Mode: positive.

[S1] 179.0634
101.0035 = 13;
103.0027 = 4;
109.0103 = 4 C6H5S+;
123.0136 = 4;
125.0190 = 2;
135.0130 = 24 C7H5NS+•;
136.0212 = 44 C7H6NS+;
137.0243 = 4;
138.0170 = 4;
150.0019 = 5;
163.0322 = 6 C8H7N2S+;
164.0393 = 24 C8H8N2S+•;
165.0422 = 4;
177.0472 = 4;
179.0634 = 100 C9H11N2S+ (precursor)
Annotation?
[M+H]+ of C9H10N2S; best candidate, uncertain: N,N-dimethyl-1,3-benzothiazol-2-amine, CN(C)c1nc2ccccc2s1. Confidence 0.66. It comes off at 157 s.
Candidates for C9H10N2S [M+H]+, with the chance of each: N,N-dimethyl-1,3-benzothiazol-2-amine, CN(C)c1nc2ccccc2s1 66% | none of these 34%

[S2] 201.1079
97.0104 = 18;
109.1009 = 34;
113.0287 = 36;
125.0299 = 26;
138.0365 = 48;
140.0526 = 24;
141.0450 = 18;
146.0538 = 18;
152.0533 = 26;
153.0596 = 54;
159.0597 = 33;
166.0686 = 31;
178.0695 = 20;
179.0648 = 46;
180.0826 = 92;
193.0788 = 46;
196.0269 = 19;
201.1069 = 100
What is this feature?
Losses from the precursor: C3H6 to 159.0597. No confident formula. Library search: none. It comes off at 438 s.

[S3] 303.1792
115.0756 = 97 C6H11O2+;
116.0797 = 11;
129.0910 = 100 C7H13O2+;
130.0929 = 7;
131.1079 = 5;
147.1040 = 10;
153.0727 = 7;
157.0864 = 18 C8H13O3+;
189.1605 = 5;
287.2349 = 9;
301.2173 = 8
What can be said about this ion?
Best ion formula, uncertain: C15H27O6+. Confidence 0.76. It comes off at 222 s.
Candidates for C15H26O6 [M+H]+, with the chance of each: CC(=O)OCC1OCCCC1OC1CCCOC1CCO 11% | none of these 89%

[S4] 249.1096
105.0682 = 6;
148.0897 = 4;
151.0747 = 4;
155.0365 = 6;
169.1710 = 6;
170.9150 = 5;
189.0908 = 6 C12H13O2+;
204.0474 = 8;
217.0821 = 100 C11H14NaO3+;
218.0883 = 20;
247.1277 = 4;
247.2437 = 11;
249.1117 = 18 C12H18NaO4+ (precursor)
What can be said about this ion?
Best ion formula, uncertain: C12H18NaO4+. Confidence 0.75. It comes off at 179 s.

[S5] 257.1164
95.0510 = 6;
107.0495 = 48 C7H7O+;
108.0509 = 4;
133.0293 = 3;
134.9563 = 4;
135.0438 = 30 C8H7O2+;
135.0797 = 29 C9H11O+;
136.0459 = 7;
151.0390 = 5 C8H7O3+;
163.0753 = 100 C10H11O2+;
164.0785 = 13;
180.1370 = 6;
181.1232 = 5;
227.0668 = 8;
257.1162 = 39 C16H17O3+ (precursor)
What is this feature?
Best ion formula, uncertain: C16H17O3+. Confidence 0.65. It comes off at 217 s.

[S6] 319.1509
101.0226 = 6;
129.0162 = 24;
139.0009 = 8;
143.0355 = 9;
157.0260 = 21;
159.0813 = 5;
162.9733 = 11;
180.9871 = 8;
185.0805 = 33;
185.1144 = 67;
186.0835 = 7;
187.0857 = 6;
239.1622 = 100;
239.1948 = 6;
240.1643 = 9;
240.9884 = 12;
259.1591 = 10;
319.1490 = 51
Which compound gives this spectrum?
By mass alone: 101.0226 C4H5O3+. No confident formula. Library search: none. It comes off at 240 s.

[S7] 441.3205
107.0842 = 14;
109.1013 = 21 C8H13+;
121.1004 = 20 C9H13+;
135.1167 = 16 C10H15+;
153.0898 = 22 C9H13O2+;
155.1077 = 29 C9H15O2+;
171.1018 = 29 C9H15O3+;
205.1934 = 24;
233.1937 = 22;
235.2085 = 13;
251.2000 = 100 C16H27O2+;
252.2022 = 20;
269.2113 = 33 C16H29O3+;
405.2983 = 29 C25H41O4+;
423.3109 = 38 C25H43O5+;
424.3138 = 16;
439.2299 = 34;
441.3191 = 72 C25H45O6+ (precursor)
Best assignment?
Best ion formula, uncertain: C25H45O6+. Confidence 0.52. It comes off at 297 s.

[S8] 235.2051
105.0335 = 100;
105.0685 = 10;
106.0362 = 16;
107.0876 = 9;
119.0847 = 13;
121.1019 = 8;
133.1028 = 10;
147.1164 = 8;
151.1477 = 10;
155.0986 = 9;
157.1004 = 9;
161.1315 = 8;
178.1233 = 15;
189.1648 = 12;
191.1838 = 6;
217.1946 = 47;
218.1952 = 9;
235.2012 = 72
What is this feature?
Composition C16H27O+; not identified further. It comes off at 294 s.

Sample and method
Sample origin: Cyanobacteria
Acquired on: maXis
Title: Cyanobacteria Plate 32 33 34
